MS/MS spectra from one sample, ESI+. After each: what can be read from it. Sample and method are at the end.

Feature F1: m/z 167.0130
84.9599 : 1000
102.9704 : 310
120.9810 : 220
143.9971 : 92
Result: Reads as inorganic or metal-containing ion. RT 526 s.

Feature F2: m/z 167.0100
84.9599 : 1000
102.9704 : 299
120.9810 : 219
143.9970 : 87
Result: Reads as calcium adduct ion (CaC3H8N2O2Na+). RT 531 s.

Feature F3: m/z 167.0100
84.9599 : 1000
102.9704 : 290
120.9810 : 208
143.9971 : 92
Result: Reads as calcium adduct ion (CaC3H8N2O2Na+). RT 539 s.

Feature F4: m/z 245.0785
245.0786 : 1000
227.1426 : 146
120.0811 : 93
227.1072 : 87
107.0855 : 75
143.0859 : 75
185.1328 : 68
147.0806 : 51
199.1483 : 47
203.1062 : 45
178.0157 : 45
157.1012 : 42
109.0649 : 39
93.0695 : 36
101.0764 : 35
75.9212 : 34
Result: By mass alone: 143.0859 C11H11+, 109.0649 C7H9O+, 107.0855 C8H11+, 93.0695 C7H9+. RT 542 s.

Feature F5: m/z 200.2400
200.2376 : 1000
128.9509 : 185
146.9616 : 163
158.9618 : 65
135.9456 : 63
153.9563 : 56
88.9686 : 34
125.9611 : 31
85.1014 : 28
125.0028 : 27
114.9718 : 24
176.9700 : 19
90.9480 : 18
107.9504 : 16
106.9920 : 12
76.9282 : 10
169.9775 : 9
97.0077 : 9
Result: Reads as inorganic or metal-containing ion. RT 547 s.

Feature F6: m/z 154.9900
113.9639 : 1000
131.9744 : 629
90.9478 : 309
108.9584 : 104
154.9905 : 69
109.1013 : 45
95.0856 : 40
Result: Reads as iron adduct ion (FeC4H7N2O+). RT 553 s.

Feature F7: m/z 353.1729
353.1720 : 1000 (precursor)
285.1100 : 859 (C15H18NaO4+)
123.0806 : 138 (C8H11O+)
109.1015 : 88 (C8H13+)
107.0854 : 83 (C8H11+)
93.0699 : 38 (C7H9+)
Result: Ion formula probably C20H26NaO4+. RT 553 s.

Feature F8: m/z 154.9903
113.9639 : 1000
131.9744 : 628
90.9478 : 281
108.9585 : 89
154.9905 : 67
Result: Reads as iron adduct ion (FeC4H7N2O+). RT 558 s.

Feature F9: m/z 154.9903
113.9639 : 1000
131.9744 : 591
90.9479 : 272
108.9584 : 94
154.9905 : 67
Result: Reads as iron adduct ion (FeC4H7N2O+). RT 564 s.

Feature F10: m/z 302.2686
302.2687 : 1000 (precursor)
116.0707 : 551 (C5H10NO2+)
102.0551 : 221 (C4H8NO2+)
284.2581 : 34 (C17H34NO2+)
111.1169 : 28 (C8H15+)
224.2374 : 27 (C15H30N+)
86.0603 : 27 (C4H8NO+)
Result: Likely CCCCCCCCCCCCCNC(C(=O)O)C(C)O or a close isomer (C17H35NO3, [M+H]+). RT 570 s.
Structure candidates for C17H35NO3 [M+H]+, most likely first: CCCCCCCCCCCCCNC(C(=O)O)C(C)O 73%; something else 27%

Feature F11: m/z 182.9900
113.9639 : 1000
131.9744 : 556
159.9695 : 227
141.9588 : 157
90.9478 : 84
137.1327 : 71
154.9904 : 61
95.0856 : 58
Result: Reads as inorganic or metal-containing ion. RT 571 s.

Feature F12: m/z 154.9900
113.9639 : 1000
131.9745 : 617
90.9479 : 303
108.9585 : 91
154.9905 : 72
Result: Reads as iron adduct ion (FeC4H7N2O+). RT 576 s.

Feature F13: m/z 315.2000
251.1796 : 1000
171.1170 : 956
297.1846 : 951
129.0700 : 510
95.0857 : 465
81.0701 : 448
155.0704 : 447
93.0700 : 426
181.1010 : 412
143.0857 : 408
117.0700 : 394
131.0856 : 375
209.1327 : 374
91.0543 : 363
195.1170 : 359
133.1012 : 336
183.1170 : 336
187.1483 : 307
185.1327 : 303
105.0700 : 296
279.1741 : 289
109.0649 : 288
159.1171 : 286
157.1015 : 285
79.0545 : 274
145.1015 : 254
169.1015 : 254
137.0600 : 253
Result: By mass alone: 155.0704 C8H11O3+, 109.0649 C7H9O+, 105.0700 C8H9+, 95.0857 C7H11+, 93.0700 C7H9+, 91.0543 C7H7+, 81.0701 C6H9+, 79.0545 C6H7+. Commonly read as 91.0543 (benzyl or tropylium), though other structures fit. RT 581 s.

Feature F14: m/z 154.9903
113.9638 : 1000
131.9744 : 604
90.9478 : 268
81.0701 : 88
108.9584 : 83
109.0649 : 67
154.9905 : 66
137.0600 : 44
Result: Reads as iron adduct ion (FeC4H7N2O+). RT 582 s.

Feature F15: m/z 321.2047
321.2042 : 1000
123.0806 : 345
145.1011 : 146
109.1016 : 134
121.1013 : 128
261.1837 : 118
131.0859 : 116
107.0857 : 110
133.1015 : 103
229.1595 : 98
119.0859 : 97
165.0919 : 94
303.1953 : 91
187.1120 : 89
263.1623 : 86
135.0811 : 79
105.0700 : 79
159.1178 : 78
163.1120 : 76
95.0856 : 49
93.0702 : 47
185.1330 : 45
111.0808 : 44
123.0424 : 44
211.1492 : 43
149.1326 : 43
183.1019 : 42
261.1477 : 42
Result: Losses from the precursor: H2O to 303.1953, C2H4O2 to 261.1837. By mass alone: 163.1120 C11H15O+, 149.1326 C11H17+, 145.1011 C11H13+, 133.1015 C10H13+, 131.0859 C10H11+, 123.0806 C8H11O+, 121.1013 C9H13+, 119.0859 C9H11+, 111.0808 C7H11O+, 109.1016 C8H13+, 107.0857 C8H11+, 105.0700 C8H9+, 95.0856 C7H11+, 93.0702 C7H9+. RT 588 s.

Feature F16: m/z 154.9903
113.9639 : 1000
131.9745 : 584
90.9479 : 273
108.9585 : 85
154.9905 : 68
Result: Reads as iron adduct ion (FeC4H7N2O+). RT 588 s.

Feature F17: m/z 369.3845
324.3264 : 1000 (C21H42NO+)
369.3857 : 578 (precursor)
Result: [M+H]+ of C23H48N2O; a weak lead is Stearamidopropyl dimethylamine, CCCCCCCCCCCCCCCCCC(=O)NCCCN(C)C or something close to it. Class: Fatty Acyls. RT 588 s.
Structure candidates for C23H48N2O [M+H]+, most likely first: Stearamidopropyl dimethylamine, CCCCCCCCCCCCCCCCCC(=O)NCCCN(C)C 48%; something else 52%

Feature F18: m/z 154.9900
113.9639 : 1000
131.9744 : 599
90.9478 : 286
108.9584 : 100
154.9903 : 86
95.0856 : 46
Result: Reads as iron adduct ion (FeC4H7N2O+). RT 596 s.

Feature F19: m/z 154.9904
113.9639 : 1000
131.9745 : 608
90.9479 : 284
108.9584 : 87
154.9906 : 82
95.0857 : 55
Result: Reads as iron adduct ion (FeC4H7N2O+). RT 602 s.

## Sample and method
Sample origin: Pseudo-nitzschia multiseries
Instrument: Q-Exactive
Preparation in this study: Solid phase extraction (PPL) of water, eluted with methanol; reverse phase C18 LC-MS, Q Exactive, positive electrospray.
Material: culture dissolved organic matter
Extract: filtered (DOM)
Dataset: Pseudonitzschia Metabolomes
Accession: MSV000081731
